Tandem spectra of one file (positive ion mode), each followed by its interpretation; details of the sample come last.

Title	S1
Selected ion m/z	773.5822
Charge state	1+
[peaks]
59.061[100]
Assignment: Ion formula probably C42H82N2O8P+. This ion alone may not settle the call. Eluted at 8.3 min. Energy setting: 20.

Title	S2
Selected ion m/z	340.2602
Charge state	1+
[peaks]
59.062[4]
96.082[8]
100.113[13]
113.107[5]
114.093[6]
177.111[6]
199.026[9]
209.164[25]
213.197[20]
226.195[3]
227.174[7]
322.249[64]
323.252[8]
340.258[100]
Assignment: Precursor loses H2O to 322.249. Ion formula probably C18H34N3O3+. The call may need more than this one scan. Eluted at 8.3 min. Energy setting: 20.
Ranked candidates for C18H33N3O3 [M+H]+: O=C1CCCCCNC(=O)CCCCCNC(=O)CCCCCN1 (43%) | not listed (57%)

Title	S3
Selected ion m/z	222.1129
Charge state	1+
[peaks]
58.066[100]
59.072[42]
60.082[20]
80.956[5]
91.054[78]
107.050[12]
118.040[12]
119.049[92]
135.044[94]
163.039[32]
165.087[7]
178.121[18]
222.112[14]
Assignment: Precursor loses CO2 to 178.121, C3H9N to 163.039. Peaks explained: 135.044 C8H7O2+, 119.049 C8H7O+. Composition C12H16NO3+; not identified further. Eluted at 8.3 min. Energy setting: 20.

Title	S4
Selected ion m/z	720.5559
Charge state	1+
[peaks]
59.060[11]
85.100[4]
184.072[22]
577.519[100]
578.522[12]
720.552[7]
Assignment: Main product ions: 577.519 C37H69O4+, 85.100 C6H13+. Ion formula probably C39H79NO8P+. Eluted at 8.3 min. Energy setting: 20.
Ranked candidates for C39H75O8P [M+NH4]+: 1-palmitoyl-2-oleoyl-glycero-3-phosphoethanol, CCCCCCCCC=CCCCCCCCC(=O)OC(COC(=O)CCCCCCCCCCCCCCC)COP(=O)(O)OCC (30%) | CCCCCCCCC=CCCCCCCCC(=O)OCC(COP(=O)(O)OCC)OC(=O)CCCCCCCCCCCCCCC (4%) | not listed (66%)

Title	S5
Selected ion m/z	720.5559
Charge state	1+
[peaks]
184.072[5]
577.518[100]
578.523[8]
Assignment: Ion formula probably C39H79NO8P+. Eluted at 8.4 min. Energy setting: 20.
Ranked candidates for C39H75O8P [M+NH4]+: 1-palmitoyl-2-oleoyl-glycero-3-phosphoethanol, CCCCCCCCC=CCCCCCCCC(=O)OC(COC(=O)CCCCCCCCCCCCCCC)COP(=O)(O)OCC (30%) | CCCCCCCCC=CCCCCCCCC(=O)OCC(COP(=O)(O)OCC)OC(=O)CCCCCCCCCCCCCCC (4%) | not listed (66%)

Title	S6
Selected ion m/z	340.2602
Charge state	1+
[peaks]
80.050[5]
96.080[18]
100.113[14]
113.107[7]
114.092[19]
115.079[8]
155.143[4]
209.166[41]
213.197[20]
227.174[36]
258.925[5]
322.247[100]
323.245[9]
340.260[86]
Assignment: Precursor loses H2O to 322.247. Ion formula probably C18H34N3O3+. The call may need more than this one scan. Eluted at 8.4 min. Energy setting: 20.

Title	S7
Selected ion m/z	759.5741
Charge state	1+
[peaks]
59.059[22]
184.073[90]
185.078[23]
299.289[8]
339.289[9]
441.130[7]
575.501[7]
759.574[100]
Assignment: [M+H]+ of PC 34:2, C42H80NO8P. The selected precursor is its M+1 isotope peak. Eluted at 8.4 min. Energy setting: 20.

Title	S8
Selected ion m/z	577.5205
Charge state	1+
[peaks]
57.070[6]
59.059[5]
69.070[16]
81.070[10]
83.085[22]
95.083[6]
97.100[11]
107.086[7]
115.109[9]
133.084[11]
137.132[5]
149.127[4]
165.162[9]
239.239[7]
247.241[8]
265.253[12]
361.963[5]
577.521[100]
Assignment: Fragments: 265.253 C18H33O+, 107.086 C8H11+, 83.085 C6H11+, 81.070 C6H9+, 69.070 C5H9+, 57.070 C4H9+. Composition C37H69O4+; not identified further. Eluted at 8.5 min. Energy setting: 20.

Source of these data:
Organism listed for the study: Mesocricetus auratus
Mass spectrometer: Agilent 6545 QTOF
Sample metadata: chromatography: Reversed phase; Agilent InfinityLab Poroshell 120 EC-C18 (100 x 3mm,2.7um); material: Brain
Data set: Advanced Lipidomics Using UHPLC-ESI-QTOF-MS/MS Reveals Novel Lipids in Hibernating Syrian Hamsters
